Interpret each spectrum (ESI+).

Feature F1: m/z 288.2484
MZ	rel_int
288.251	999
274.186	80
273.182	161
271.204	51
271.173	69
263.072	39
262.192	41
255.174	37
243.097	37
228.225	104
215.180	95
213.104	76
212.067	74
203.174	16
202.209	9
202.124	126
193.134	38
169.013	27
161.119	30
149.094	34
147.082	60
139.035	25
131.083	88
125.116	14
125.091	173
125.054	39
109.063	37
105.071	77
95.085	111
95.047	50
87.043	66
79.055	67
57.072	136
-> By mass alone: 87.043 C4H7O2+, 79.055 C6H7+. No confident formula. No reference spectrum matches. It comes off at 111 s.

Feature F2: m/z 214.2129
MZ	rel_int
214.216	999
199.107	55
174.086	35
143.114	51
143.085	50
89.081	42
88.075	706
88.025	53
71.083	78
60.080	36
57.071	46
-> No confident formula. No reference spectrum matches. It comes off at 103 s.

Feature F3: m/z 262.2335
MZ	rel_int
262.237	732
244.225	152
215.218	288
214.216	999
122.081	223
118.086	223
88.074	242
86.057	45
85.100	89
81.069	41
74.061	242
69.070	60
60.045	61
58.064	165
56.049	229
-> Mass differences fit H2O to 244.225. By mass alone: 60.045 C2H6NO+, 58.064 C3H8N+, 56.049 C3H6N+. No confident formula. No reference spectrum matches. It comes off at 103 s.

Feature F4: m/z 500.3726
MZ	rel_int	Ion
500.373	999	C24H54NO9+ (precursor)
485.345	92
484.463	48
484.360	317
484.265	51
483.406	70
483.353	879	C24H51O9+ (loss of NH3)
439.135	46
371.145	103
349.250	125
349.190	62
309.231	101
297.123	43
291.211	171
233.168	571
231.170	65
175.132	316	C9H19O3+
153.091	72	C9H13O2+
140.064	69
118.091	55
117.091	504	C6H13O2+
60.051	86
59.048	639	C3H7O+
-> Likely PPG (8), CC(O)COC(C)COC(C)COC(C)COC(C)COC(C)COC(C)COC(C)CO or a close isomer (C24H50O9, [M+NH4]+). Class: Organooxygen compounds. This scan alone may not settle the call. (p = 0.86). It comes off at 110 s.
Possible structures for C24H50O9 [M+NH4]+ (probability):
- PPG (8), CC(O)COC(C)COC(C)COC(C)COC(C)COC(C)COC(C)COC(C)CO, p=41%
- CC(O)COC(C)COC(C)COC(C)COCC(C)OCC(C)OCC(C)OCC(C)O, p=7%
- OCCCOCCCOCCCOCCCOCCCOCCCOCCCOCCCO, p=3%
- other, p=49%

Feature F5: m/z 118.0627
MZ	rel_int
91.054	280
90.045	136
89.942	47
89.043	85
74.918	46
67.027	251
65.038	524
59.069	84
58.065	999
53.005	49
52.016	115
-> Best ion formula, uncertain: C8H8N+. It comes off at 88 s.

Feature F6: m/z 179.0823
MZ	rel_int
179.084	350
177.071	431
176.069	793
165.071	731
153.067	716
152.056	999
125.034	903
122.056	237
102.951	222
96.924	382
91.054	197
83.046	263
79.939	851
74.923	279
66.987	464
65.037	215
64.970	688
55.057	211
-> Best ion formula, uncertain: C9H16KO+. This ion alone may not settle the call. It comes off at 95 s.

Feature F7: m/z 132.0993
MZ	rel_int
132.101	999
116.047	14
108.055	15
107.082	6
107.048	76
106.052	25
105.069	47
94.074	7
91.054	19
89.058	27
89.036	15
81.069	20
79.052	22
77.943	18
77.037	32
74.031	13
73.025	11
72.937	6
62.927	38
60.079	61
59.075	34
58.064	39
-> Mass differences fit C3H9N to 73.025. By mass alone: 89.058 C4H9O2+, 58.064 C3H8N+. No confident formula. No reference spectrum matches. It comes off at 89 s.

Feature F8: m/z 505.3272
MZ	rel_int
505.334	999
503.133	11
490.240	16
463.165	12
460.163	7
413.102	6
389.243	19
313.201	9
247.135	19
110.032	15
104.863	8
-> Best ion formula, uncertain: C24H50NaO9+. This ion alone may not settle the call. It comes off at 109 s.

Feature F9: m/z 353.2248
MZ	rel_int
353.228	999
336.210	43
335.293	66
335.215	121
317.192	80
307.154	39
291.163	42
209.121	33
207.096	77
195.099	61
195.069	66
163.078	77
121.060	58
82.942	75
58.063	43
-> Best ion formula, uncertain: C18H34NaO5+. This scan alone may not settle the call. It comes off at 113 s.

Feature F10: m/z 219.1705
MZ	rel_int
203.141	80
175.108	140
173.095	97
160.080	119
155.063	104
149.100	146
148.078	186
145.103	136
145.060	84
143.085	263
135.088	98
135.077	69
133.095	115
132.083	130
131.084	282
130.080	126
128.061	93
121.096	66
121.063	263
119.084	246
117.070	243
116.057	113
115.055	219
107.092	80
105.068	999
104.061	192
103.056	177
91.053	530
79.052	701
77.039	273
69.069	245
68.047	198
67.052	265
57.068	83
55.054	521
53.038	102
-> By mass alone: 121.096 C4H13N2O2+, 69.069 C5H9+, 57.068 C4H9+, 55.054 C4H7+. No confident formula. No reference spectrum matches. It comes off at 107 s.

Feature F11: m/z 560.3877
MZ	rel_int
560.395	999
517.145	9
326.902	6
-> Best ion formula, uncertain: C33H54NO6+. This scan alone may not settle the call. It comes off at 89 s.

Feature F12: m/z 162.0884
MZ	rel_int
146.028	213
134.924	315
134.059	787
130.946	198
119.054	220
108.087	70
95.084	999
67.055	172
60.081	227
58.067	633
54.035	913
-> By mass alone: 67.055 C5H7+, 60.081 C3H10N+, 54.035 C3H4N+. No confident formula. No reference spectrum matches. It comes off at 92 s.

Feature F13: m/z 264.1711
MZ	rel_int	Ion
264.171	812	C19H22N+ (precursor)
258.171	48
180.084	141
179.085	999	C14H11+ (loss of C5H11N)
167.104	53
127.054	70	C10H7+
98.095	136	C6H12N+
86.096	57	C5H12N+
-> Best ion formula, uncertain: C19H22N+. This scan alone may not settle the call. (p = 0.70). It comes off at 95 s.
Possible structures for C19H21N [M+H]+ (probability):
- demethylmaprotiline, NCCCC12CCC(c3ccccc31)c1ccccc12, p=23%
- other, p=77%

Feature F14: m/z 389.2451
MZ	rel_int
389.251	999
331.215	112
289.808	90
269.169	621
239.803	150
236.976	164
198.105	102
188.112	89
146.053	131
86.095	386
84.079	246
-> By mass alone: 86.095 C5H12N+, 84.079 C5H10N+. No confident formula. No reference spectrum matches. It comes off at 94 s.

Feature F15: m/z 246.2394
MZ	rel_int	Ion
246.242	999	C14H32NO2+ (precursor)
229.230	30
228.234	48	C14H30NO+ (loss of H2O)
203.091	18
202.216	74	C12H28NO+ (loss of C2H4O)
189.162	55
184.207	37	C12H26N+ (loss of C2H6O2)
171.114	24
145.060	14
135.125	17
107.088	36
106.086	330	C4H12NO2+
102.093	125
95.090	42
88.076	64	C4H10NO+
71.087	83	C5H11+
70.063	20	C4H8N+
62.058	18	C2H8NO+
57.070	189	C4H9+
57.032	45	C3H5O+
-> Best ion formula, uncertain: C14H32NO2+. This scan alone may not settle the call. (p = 0.71). It comes off at 101 s.
Possible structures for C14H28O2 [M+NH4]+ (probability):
- Ethyl dodecanoate, CCCCCCCCCCCC(=O)OCC, p=21%
- methyl 6,10-dimethylundecanoate, COC(=O)CCCCC(C)CCCC(C)C, p=3%
- Hexyl octanoate, CCCCCCCC(=O)OCCCCCC, p=3%
- other, p=73%

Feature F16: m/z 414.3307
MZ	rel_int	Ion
414.335	999	C27H44NO2+ (precursor)
401.987	16
397.306	16	C27H41O2+ (loss of NH3)
396.335	11
370.262	21
357.174	18
336.252	32
277.015	15
257.920	12
253.073	16
236.999	20
222.136	20
201.138	13
199.148	13	C15H19+
160.070	17
147.087	29
146.056	28
142.122	50	C8H16NO+
126.130	11
114.091	14	C6H12NO+
107.087	27
99.097	21
98.095	260	C6H12N+
79.937	23
56.051	31	C3H6N+
55.052	23
-> Best ion formula, uncertain: C27H44NO2+. This scan alone may not settle the call. (p = 0.87). It comes off at 97 s.
Possible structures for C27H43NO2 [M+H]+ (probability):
- CC1CCC2C(C)C3C(CC4C5CC=C6CC(O)CCC6(C)C5CCC43C)ON2C1, p=15%
- Veralkamine, CC1CCC(C(C)C2(C)C3=CCC4C(CC=C5CC(O)CCC54C)C3CC2O)NC1, p=6%
- other, p=79%

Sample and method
Species: Antarctic bacteria
MS platform: Agilent QTOF
Study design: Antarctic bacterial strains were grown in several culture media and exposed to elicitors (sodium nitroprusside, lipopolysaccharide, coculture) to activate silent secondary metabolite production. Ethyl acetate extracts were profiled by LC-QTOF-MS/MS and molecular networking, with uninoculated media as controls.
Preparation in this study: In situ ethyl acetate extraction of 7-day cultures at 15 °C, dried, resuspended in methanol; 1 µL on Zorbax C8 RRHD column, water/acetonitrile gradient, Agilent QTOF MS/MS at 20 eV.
Treatment: sodium nitroprusside (SNP)
Medium: SCA
Project: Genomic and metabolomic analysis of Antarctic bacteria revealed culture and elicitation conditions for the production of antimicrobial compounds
Tags: Metabolome, Antarctic, Bacteria
Repository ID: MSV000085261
